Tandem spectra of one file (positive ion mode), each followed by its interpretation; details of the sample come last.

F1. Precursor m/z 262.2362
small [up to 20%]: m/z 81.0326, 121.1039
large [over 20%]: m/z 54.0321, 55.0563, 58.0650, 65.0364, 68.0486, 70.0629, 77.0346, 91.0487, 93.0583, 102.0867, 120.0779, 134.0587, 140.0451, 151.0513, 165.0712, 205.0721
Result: Ion formula C14H32NO3+; adduct and structure open. A better scan would help confirm this. Some main peaks are unassigned, so the spectrum may be mixed. Elutes at 1.4 min.

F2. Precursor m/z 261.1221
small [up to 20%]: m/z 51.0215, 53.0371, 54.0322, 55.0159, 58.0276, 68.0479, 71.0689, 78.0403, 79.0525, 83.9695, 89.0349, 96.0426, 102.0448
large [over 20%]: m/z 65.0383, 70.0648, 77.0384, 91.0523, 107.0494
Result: [M+H]+ of C14H16N2O3; probably cyclo(tyrosyl-prolyl), O=C1NC(Cc2ccc(O)cc2)C(=O)N2CCCC12 or a near isomer. Elutes at 1.0 min.
Assigned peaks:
51.0215 C4H3+
53.0371 C4H5+
54.0322 C3H4N+
58.0276 C2H4NO+
65.0383 C5H5+
68.0479 C4H6N+
70.0648 C4H8N+
77.0384 C6H5+
79.0525 C6H7+
89.0349 C2H5N2O2+
91.0523 C7H7+
96.0426 C5H6NO+
107.0494 C7H7O+
Chance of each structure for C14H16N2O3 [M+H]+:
cyclo(tyrosyl-prolyl), O=C1NC(Cc2ccc(O)cc2)C(=O)N2CCCC12 (90%)
other (10%)

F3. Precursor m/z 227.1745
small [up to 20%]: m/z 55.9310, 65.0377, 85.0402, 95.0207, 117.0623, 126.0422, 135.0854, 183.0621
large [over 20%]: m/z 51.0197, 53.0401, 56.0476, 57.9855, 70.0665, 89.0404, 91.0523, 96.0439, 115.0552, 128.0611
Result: Tentative composition C12H23N2O2+. Some main peaks are unassigned, so the spectrum may be mixed. Elutes at 1.5 min.

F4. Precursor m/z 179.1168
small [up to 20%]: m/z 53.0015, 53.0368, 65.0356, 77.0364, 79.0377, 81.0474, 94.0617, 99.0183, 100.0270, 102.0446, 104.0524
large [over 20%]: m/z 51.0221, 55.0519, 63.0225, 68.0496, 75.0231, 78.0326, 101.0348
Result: Tentative composition C10H15N2O+. Some main peaks are unassigned, so the spectrum may be mixed. Elutes at 1.0 min.

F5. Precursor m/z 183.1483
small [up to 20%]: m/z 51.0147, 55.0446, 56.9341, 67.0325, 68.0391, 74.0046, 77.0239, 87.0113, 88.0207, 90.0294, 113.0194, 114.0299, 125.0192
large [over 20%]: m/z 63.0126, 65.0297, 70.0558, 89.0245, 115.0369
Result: Tentative composition C10H19N2O+. A better scan would help confirm this. Some main peaks are unassigned, so the spectrum may be mixed. Elutes at 1.2 min.

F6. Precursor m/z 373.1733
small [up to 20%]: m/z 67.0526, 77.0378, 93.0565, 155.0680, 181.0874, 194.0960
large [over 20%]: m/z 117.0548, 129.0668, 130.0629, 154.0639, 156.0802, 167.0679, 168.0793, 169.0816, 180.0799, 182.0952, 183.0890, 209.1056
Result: Tentative composition C20H25N2O5+. Elutes at 1.1 min.
Assigned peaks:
67.0526 C5H7+
77.0378 C6H5+
117.0548 C5H9O3+
129.0668 C5H9N2O2+
154.0639 C11H8N+
156.0802 C11H10N+
168.0793 C12H10N+
180.0799 C13H10N+
182.0952 C13H12N+
194.0960 C14H12N+
209.1056 C14H13N2+

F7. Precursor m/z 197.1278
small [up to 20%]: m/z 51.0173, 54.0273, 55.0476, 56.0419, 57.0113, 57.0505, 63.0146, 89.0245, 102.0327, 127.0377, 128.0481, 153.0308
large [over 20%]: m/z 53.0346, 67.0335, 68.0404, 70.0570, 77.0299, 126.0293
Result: Tentative composition C10H17N2O2+. A better scan would help confirm this. Some main peaks are unassigned, so the spectrum may be mixed. Elutes at 1.1 min.

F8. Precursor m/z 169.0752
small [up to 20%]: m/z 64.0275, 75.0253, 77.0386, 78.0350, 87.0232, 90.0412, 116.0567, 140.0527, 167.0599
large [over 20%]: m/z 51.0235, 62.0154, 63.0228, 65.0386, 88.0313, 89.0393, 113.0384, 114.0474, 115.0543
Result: [M+H]+ of C11H8N2; best candidate, uncertain: Norharman, c1ccc2c(c1)[nH]c1cnccc12. Elutes at 1.1 min.
Assigned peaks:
51.0235 C4H3+
63.0228 C5H3+
65.0386 C5H5+
77.0386 C6H5+ (loss of C5H4N2)
78.0350 C5H4N+ (loss of C6H5N)
89.0393 C7H5+ (loss of C4H4N2)
113.0384 C9H5+ (loss of C2H4N2)
115.0543 C9H7+ (loss of C2H2N2)
Chance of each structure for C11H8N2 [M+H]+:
Norharman, c1ccc2c(c1)[nH]c1cnccc12 (53%)
C1=Cc2c[nH]c3cccc(c23)C=N1 (4%)
other (43%)

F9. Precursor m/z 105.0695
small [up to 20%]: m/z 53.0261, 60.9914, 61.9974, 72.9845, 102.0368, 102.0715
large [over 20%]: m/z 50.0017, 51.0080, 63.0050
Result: Tentative composition C8H9+. Some main peaks are unassigned, so the spectrum may be mixed. Elutes at 1.6 min.

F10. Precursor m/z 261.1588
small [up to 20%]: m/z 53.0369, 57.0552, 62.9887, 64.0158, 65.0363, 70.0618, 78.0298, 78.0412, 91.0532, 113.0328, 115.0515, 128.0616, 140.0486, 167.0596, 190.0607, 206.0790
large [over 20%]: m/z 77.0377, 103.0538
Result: Tentative composition C15H21N2O2+. Elutes at 1.6 min.
Assigned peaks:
53.0369 C4H5+
77.0377 C6H5+
91.0532 C7H7+
103.0538 C8H7+
113.0328 C4H5N2O2+
140.0486 C10H6N+

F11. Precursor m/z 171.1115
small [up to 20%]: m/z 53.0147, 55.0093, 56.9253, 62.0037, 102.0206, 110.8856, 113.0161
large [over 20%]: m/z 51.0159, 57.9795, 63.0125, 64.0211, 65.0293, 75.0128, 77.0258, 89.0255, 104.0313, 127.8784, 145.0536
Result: Tentative composition C8H15N2O2+. A better scan would help confirm this. Some main peaks are unassigned, so the spectrum may be mixed. Elutes at 0.9 min.

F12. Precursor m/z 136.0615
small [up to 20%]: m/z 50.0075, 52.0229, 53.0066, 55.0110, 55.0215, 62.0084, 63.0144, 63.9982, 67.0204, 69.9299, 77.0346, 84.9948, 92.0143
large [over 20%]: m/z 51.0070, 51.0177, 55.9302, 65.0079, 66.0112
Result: Tentative composition C5H6N5+. Some main peaks are unassigned, so the spectrum may be mixed. Elutes at 1.2 min.

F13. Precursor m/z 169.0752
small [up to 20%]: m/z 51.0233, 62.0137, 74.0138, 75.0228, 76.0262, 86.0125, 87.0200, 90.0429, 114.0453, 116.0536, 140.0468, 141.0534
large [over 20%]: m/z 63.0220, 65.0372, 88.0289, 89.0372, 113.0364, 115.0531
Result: [M+H]+ of C11H8N2; best candidate, uncertain: Norharman, c1ccc2c(c1)[nH]c1cnccc12. Elutes at 1.5 min.
Assigned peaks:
51.0233 C4H3+
63.0220 C5H3+
65.0372 C5H5+
89.0372 C7H5+ (loss of C4H4N2)
115.0531 C9H7+ (loss of C2H2N2)
Chance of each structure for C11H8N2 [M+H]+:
Norharman, c1ccc2c(c1)[nH]c1cnccc12 (53%)
C1=Cc2c[nH]c3cccc(c23)C=N1 (4%)
other (43%)

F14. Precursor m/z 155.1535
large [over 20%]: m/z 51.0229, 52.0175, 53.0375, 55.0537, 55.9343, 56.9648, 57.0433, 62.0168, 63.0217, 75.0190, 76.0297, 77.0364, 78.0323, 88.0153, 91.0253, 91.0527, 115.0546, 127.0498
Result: Tentative composition C9H19N2+. Some main peaks are unassigned, so the spectrum may be mixed. Elutes at 1.0 min.

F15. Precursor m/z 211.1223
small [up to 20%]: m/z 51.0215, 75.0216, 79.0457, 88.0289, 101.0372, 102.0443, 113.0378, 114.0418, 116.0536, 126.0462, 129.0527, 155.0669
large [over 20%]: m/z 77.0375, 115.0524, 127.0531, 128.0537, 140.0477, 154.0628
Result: C14H15N2+; most likely C14H14N2 as [M+H]+. No structure assigned. Elutes at 1.4 min.
Assigned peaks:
51.0215 C4H3+
77.0375 C6H5+
101.0372 C8H5+
113.0378 C9H5+ (loss of C5H10N2)
115.0524 C9H7+ (loss of C5H8N2)
127.0531 C10H7+ (loss of C4H8N2)
140.0477 C10H6N+ (loss of C4H9N)
Chance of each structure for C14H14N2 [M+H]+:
1-propyl-9H-pyrido[3,4-b]indole, CCCc1nccc2c1[nH]c1ccccc12 (41%)
other (59%)

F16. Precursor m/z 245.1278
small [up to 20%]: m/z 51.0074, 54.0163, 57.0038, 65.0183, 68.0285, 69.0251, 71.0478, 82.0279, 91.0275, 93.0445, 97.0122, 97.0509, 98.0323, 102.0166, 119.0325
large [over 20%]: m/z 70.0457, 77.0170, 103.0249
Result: Tentative composition C14H17N2O2+. A better scan would help confirm this. Some main peaks are unassigned, so the spectrum may be mixed. Elutes at 1.3 min.

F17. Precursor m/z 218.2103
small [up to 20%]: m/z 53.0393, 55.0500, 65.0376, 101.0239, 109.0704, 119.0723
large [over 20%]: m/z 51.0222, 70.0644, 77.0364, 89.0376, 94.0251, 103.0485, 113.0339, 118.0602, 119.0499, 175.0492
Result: Tentative composition C12H28NO2+. A better scan would help confirm this. Some main peaks are unassigned, so the spectrum may be mixed. Elutes at 1.4 min.

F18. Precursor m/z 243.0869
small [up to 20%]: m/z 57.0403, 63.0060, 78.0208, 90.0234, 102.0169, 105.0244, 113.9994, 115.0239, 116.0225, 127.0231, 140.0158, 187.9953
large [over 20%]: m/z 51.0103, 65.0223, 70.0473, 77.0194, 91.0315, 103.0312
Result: Tentative composition C12H11N4O2+. A better scan would help confirm this. Some main peaks are unassigned, so the spectrum may be mixed. Elutes at 1.4 min.

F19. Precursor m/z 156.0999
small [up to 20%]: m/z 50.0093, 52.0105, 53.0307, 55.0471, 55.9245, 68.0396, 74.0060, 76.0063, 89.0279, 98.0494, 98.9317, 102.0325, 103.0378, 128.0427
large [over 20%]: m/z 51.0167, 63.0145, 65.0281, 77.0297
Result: Tentative composition C8H14NO2+. A better scan would help confirm this. Some main peaks are unassigned, so the spectrum may be mixed. Elutes at 1.0 min.

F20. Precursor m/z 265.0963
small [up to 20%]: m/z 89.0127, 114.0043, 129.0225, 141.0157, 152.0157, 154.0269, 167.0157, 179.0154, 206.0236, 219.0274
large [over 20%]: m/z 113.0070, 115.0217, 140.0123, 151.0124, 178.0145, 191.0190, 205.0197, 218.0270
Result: Tentative composition C16H13N2O2+. A better scan would help confirm this. Some main peaks are unassigned, so the spectrum may be mixed. Elutes at 1.3 min.

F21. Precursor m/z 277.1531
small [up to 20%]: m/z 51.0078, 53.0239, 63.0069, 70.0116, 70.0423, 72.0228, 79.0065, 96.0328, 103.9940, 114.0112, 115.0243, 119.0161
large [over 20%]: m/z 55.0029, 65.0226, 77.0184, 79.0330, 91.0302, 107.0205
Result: Ion formula C15H21N2O3+; adduct and structure open. A better scan would help confirm this. Some main peaks are unassigned, so the spectrum may be mixed. Elutes at 1.1 min.

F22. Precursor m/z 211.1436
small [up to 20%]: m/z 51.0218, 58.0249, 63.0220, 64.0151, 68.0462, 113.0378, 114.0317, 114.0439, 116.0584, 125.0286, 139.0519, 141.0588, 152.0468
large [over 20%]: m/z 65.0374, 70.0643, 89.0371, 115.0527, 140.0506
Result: Tentative composition C11H19N2O2+. A better scan would help confirm this. Elutes at 1.2 min.
Assigned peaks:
51.0218 C4H3+
63.0220 C5H3+
65.0374 C5H5+
70.0643 C4H8N+
89.0371 C7H5+
113.0378 C9H5+ (loss of C2H14N2O2)
115.0527 C9H7+ (loss of C2H12N2O2)

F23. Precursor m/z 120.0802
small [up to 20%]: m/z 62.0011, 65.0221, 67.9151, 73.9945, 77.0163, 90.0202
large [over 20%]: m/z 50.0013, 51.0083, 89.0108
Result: Tentative composition C8H10N+. A better scan would help confirm this. Some main peaks are unassigned, so the spectrum may be mixed. Elutes at 1.5 min.

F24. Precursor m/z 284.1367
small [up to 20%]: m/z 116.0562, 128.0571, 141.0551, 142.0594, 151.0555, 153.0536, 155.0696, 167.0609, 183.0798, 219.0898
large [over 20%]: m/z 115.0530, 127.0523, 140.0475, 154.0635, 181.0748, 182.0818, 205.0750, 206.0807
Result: C16H18N3O2+; most likely C16H17N3O2 as [M+H]+. No structure assigned. Elutes at 1.1 min.
Assigned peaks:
115.0530 C9H7+
127.0523 C10H7+
140.0475 C10H6N+
142.0594 C5H8N3O2+
154.0635 C11H8N+
167.0609 C11H7N2+
181.0748 C12H9N2+
205.0750 C14H9N2+ (loss of C2H9NO2)
219.0898 C15H11N2+ (loss of CH7NO2)

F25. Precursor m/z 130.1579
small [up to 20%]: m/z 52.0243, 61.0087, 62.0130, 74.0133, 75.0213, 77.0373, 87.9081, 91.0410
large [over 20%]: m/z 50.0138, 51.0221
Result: Ion formula C8H20N+; adduct and structure open. Elutes at 1.0 min.

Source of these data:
Sample origin: Antarctic bacteria
Acquired on: Agilent QTOF
Treatment: lipopolysaccharide (LPS)
Medium: IMA
Data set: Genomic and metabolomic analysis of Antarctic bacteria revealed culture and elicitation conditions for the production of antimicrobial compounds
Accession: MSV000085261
